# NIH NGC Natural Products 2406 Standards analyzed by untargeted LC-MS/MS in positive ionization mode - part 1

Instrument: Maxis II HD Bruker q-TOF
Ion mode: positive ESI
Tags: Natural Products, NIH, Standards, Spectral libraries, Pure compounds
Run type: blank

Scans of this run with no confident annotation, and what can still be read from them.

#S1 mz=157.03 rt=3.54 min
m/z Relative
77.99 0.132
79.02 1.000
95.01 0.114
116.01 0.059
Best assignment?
Ion formula C4H13O2S2+; adduct and structure open. A better scan would help confirm this. Estimated probability 0.95.

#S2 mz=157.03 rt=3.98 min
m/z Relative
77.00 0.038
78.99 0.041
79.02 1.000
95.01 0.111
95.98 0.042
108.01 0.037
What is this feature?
Ion formula probably C4H13O2S2+. A better scan would help confirm this. Estimated probability 0.87.

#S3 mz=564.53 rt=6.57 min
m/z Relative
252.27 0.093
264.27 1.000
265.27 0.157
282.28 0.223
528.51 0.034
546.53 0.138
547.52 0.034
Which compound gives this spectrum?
Tentatively the lipid Cer 36:2;O2 (C36H69NO3, [M+H]+). Estimated probability 0.57.

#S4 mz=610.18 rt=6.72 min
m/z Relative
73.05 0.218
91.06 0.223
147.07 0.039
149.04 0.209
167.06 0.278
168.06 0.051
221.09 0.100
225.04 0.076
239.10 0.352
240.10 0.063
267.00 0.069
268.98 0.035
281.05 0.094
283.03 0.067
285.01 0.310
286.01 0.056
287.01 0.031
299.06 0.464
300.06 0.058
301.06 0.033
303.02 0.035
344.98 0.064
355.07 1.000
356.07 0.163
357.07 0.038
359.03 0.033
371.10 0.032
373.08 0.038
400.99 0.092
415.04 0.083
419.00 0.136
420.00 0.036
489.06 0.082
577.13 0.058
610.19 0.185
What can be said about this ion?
Reads as siloxane background ion. Estimated probability 0.95.

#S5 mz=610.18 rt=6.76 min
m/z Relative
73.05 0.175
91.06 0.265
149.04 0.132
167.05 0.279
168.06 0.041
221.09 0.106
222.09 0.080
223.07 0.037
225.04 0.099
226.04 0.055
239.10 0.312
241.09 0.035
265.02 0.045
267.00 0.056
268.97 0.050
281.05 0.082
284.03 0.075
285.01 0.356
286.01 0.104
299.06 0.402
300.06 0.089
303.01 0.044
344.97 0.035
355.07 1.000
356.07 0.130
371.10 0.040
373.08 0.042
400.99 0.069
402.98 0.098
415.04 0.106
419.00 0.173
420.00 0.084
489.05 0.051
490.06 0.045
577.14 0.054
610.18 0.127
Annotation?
Reads as siloxane background ion. Estimated probability 0.95.
